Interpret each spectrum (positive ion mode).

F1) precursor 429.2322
215.137 100 C10H19N2O3+
229.154 48 C11H21N2O3+
185.091 22 C8H13N2O3+
187.110 14 C13H15O+
114.065 12 C4H8N3O+
216.146 12
215.096 12 C4H15N4O6+
155.082 11 C7H11N2O2+
197.129 11 C10H17N2O2+
295.126 10
230.156 9
213.082 9 C4H13N4O6+
183.149 9 C10H19N2O+
203.098 8
315.178 8
330.170 7
173.090 7 C7H13N2O3+
169.100 7 C13H13+
166.055 6
217.146 6
356.120 6
201.089 5
169.132 5 C9H17N2O+
313.132 5
299.103 4
116.073 4
129.107 4
167.086 4 C13H11+
C19H33N4O7+; most likely C19H32N4O7 as [M+H]+. No structure assigned. Class: Polypeptides. This scan alone may not settle the call. Retention 92 s.
Chance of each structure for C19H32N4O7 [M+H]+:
- CC(C)C(N)C(=O)NC(CC(=O)O)C(=O)N1CCCC1C(=O)NC(C(=O)O)C(C)C (in silico) 13%
- not listed 87%

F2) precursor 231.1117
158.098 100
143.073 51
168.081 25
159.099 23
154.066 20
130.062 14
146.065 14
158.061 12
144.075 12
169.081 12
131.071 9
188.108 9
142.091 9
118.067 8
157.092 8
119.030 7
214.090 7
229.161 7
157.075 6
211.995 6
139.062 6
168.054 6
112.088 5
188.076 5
The ion is C13H15N2O2+. Retention 96 s.

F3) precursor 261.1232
136.075 100 C8H10NO+
107.052 77
154.073 65
170.060 36 C11H8NO+
113.069 28
188.111 23
98.061 22 C5H8NO+
137.081 17
261.121 17 C14H17N2O3+ (precursor)
188.073 15
120.082 13 C8H10N+
175.084 13
155.076 12
142.061 12
154.034 11
108.049 11
114.075 10
158.058 10 C10H8NO+
153.064 10 C7H9N2O2+
103.057 10
119.040 9
158.032 8
120.060 8
156.078 7
171.063 7
164.103 7
203.081 7 C11H11N2O2+
233.133 7
Tentatively cyclo(tyrosyl-prolyl), O=C1NC(Cc2ccc(O)cc2)C(=O)N2CCCC12 or a related isomer (C14H16N2O3, [M+H]+). Class: Carboxylic acids and derivatives. Retention 109 s.
Chance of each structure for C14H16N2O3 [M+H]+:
- cyclo(tyrosyl-prolyl), O=C1NC(Cc2ccc(O)cc2)C(=O)N2CCCC12 58%
- not listed 42%

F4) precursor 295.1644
136.076 100 C8H10NO+
231.113 56 C13H15N2O2+
119.049 21 C8H7O+
137.075 18
175.084 16
232.117 14
203.111 11
130.056 10
203.084 9
186.088 9
107.050 9
122.088 7
183.153 7
137.110 7
175.114 7
253.018 7
174.069 7
196.008 7
176.023 7
273.133 6
196.068 6
182.120 6
224.159 6
143.092 6
221.113 6
261.141 6
253.093 6
143.041 6
C15H23N2O4+; most likely C15H22N2O4 as [M+H]+. No structure assigned. Class: Carboxylic acids and derivatives. Retention 123 s.

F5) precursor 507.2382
265.114 100
116.074 32
197.128 29
120.082 29 C8H10N+
152.032 25
263.134 21
266.124 20
245.121 13 C7H18N4NaO4+
110.070 12
171.116 12 C13H15+
198.120 11 C7H17N3NaO2+
285.094 10
317.106 10
327.078 9
230.096 9
256.074 9
267.118 9
177.101 9
266.080 9
258.141 9 C9H21N3NaO4+
217.109 8
190.091 8
201.121 8
152.075 8
230.160 8 C12H21N3Na+
134.072 8 C7H8N3+
215.130 8
279.135 8
Best ion formula, uncertain: C22H36N4NaO8+. Another ion of the same compound would help confirm this. Retention 141 s.

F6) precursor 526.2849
245.113 100 C10H17N2O5+
342.165 62 C15H24N3O6+
343.163 14 C14H23N4O6+
246.111 12 C14H16NO3+
169.096 5 C8H13N2O2+
217.120 5
314.171 5 C14H24N3O5+
157.136 5
187.108 4 C8H15N2O3+
195.109 4 C5H15N4O4+
126.055 4 C6H8NO2+
C24H40N5O8+; most likely C24H39N5O8 as [M+H]+. No structure assigned. Retention 143 s.
Chance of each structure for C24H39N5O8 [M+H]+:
- CCC(C)C(N)C(=O)NC(C)C(=O)N1CCCC1C(=O)N1CCCC1C(=O)NC(CCC(=O)O)C(=O)O 21%
- CCC(C)C(NC(=O)C(C)N)C(=O)N1CCCC1C(=O)N1CCCC1C(=O)NC(CCC(=O)O)C(=O)O (in silico) 4%
- CC(C)CC(NC(=O)C(C)N)C(=O)N1CCCC1C(=O)N1CCCC1C(=O)NC(CCC(=O)O)C(=O)O (in silico) 4%
- not listed 71%

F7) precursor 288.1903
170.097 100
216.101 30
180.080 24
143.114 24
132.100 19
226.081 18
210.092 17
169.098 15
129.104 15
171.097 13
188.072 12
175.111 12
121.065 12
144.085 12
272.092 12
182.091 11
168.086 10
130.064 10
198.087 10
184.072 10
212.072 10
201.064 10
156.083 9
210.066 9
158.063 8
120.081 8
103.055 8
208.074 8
No confident match or formula. Retention 145 s.

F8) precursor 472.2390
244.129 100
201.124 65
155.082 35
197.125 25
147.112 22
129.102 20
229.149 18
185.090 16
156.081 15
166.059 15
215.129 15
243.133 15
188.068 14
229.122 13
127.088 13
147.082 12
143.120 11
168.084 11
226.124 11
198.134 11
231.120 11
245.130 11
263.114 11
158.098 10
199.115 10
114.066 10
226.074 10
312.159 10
Fragments with one fitting formula: 156.081 C11H10N+, 127.088 C6H11N2O+. Retention 146 s.

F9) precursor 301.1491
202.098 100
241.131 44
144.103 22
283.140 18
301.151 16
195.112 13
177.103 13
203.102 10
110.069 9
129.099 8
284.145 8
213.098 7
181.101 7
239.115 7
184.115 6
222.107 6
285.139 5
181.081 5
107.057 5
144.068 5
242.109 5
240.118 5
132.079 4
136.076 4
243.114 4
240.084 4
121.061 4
Neutral losses: H2O to 283.140. Fragments with one fitting formula: 144.103 C7H14NO2+. Ranked ion formulas (unconfirmed): C12H21N4O5+ 0.34. Retention 157 s.

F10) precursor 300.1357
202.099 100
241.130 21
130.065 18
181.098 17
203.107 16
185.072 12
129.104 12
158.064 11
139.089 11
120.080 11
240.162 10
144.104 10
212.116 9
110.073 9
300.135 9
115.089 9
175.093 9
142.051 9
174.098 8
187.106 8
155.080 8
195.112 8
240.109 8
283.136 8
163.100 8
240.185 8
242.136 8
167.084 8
Ranked ion formulas (unconfirmed): C13H22N3O3S+ 0.12. Retention 159 s.

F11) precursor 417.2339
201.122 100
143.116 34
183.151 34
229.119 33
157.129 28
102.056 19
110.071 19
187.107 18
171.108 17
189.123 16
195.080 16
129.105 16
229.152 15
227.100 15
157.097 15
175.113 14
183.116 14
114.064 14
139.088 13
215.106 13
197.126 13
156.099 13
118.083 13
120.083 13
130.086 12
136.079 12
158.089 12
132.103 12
Fragments with one fitting formula: 102.056 C4H8NO2+. Retention 162 s.

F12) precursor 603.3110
230.113 100 C9H16N3O4+
211.142 72
183.148 68 C10H19N2O+
229.154 19 C11H21N2O3+
279.131 15
231.110 13
374.208 12
136.071 12 C3H10N3O3+
184.153 12
212.146 12
183.121 11
229.127 11
245.119 10
393.174 10
286.147 9 C10H24NO8+
213.090 9
374.174 9
326.212 9 C21H28NO2+
263.104 9
166.064 8 C12H8N+
129.100 8
245.076 8
215.133 8
201.123 8 C9H17N2O3+
279.172 8
244.135 8 C15H18NO2+
217.113 8
110.071 7 C5H8N3+
Best ion formula, uncertain: C29H43N6O8+. Retention 163 s.

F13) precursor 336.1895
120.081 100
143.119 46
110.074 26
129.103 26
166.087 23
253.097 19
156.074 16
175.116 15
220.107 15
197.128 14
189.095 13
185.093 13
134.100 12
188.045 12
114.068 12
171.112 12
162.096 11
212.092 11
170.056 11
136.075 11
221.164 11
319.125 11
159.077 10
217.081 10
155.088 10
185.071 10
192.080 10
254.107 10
Fragments with one fitting formula: 143.119 C7H15N2O+, 120.081 C8H10N+. Commonly read as 120.081 (phenylalanine immonium), though other structures fit. Retention 165 s.

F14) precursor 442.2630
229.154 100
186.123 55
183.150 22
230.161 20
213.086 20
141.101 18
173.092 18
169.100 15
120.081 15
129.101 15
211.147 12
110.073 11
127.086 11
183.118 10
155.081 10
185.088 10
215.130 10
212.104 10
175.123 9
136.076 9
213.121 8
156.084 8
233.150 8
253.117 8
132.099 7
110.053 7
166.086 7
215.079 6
Fragments with one fitting formula: 120.081 C8H10N+. Retention 168 s.

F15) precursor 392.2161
229.154 100 C11H21N2O3+
136.076 44 C8H10NO+
233.127 10 C13H17N2O2+
230.156 9
183.149 7 C10H19N2O+
120.082 6
137.080 6
Tentatively Tyr-Pro-Ile, CCC(C)C(NC(=O)C1CCCN1C(=O)C(N)Cc1ccc(O)cc1)C(=O)O or a related isomer (C20H29N3O5, [M+H]+). Retention 170 s.
Chance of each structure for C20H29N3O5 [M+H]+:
- Tyr-Pro-Ile, CCC(C)C(NC(=O)C1CCCN1C(=O)C(N)Cc1ccc(O)cc1)C(=O)O 11%
- not listed 89%

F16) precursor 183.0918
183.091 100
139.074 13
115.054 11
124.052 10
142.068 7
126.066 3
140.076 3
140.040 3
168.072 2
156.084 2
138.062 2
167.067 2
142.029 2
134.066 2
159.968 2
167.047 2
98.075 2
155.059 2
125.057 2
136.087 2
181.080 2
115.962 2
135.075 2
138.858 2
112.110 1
The ion is C12H11N2+. This scan alone may not settle the call. Retention 172 s.

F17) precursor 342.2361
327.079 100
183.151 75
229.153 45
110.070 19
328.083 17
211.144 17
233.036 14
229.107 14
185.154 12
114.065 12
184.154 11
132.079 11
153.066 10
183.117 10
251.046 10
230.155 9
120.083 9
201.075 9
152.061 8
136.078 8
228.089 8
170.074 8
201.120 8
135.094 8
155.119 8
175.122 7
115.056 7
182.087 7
The ion is C17H32N3O4+. This scan alone may not settle the call. Some main peaks are unassigned, so the spectrum may be mixed. Retention 177 s.

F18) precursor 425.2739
169.134 100 C9H17N2O+
197.128 76 C10H17N2O2+
229.156 43 C11H21N2O3+
215.143 33 C15H19O+
183.148 26 C10H19N2O+
211.143 24 C11H19N2O2+
181.100 20 C14H13+
116.069 19 C5H10NO2+
170.136 17
156.074 15
166.068 15
173.128 13 C8H17N2O2+
233.137 13
265.132 13
279.132 12 C14H19N2O4+
310.216 11
120.084 11
231.132 11 C10H19N2O4+
130.052 10
137.063 10
192.108 10
129.104 10
120.064 10
198.130 10
235.093 10
240.077 9
166.088 9
255.106 9 C10H15N4O4+
C21H37N4O5+; most likely C21H36N4O5 as [M+H]+. No structure assigned. This scan alone may not settle the call. Retention 180 s.
Chance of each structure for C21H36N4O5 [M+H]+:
- CCC(C)C(N)C(=O)N1CCCC1C(=O)N1CCCC1C(=O)NC(C(=O)O)C(C)C (in silico) 9%
- CC(C)CC(N)C(=O)N1CCCC1C(=O)N1CCCC1C(=O)NC(C(=O)O)C(C)C (in silico) 6%
- not listed 85%

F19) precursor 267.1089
120.081 100 C8H10N+
110.071 21
130.064 20 C9H8N+
137.044 16
265.186 15
106.062 14 C5H9NNa+
220.128 12
103.058 12
121.085 12
121.066 11 C8H9O+
132.078 11 C7H11NNa+
138.050 11
225.153 11
139.052 10
151.125 10
131.068 10
221.132 10
107.066 9
170.057 9 C9H9NNaO+
165.128 9
128.051 8
158.051 8
146.057 8 C7H9NNaO+
175.126 8
267.112 8 C14H16N2NaO2+ (precursor)
133.059 8
211.088 8 C13H11N2O+
228.102 8 C14H14NO2+
C14H16N2NaO2+; most likely C14H16N2O2 as [M+Na]+. No structure assigned. Another ion of the same compound would help confirm this. Retention 188 s.

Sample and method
Source given for the study: animalia
MS platform: maXis
Preparation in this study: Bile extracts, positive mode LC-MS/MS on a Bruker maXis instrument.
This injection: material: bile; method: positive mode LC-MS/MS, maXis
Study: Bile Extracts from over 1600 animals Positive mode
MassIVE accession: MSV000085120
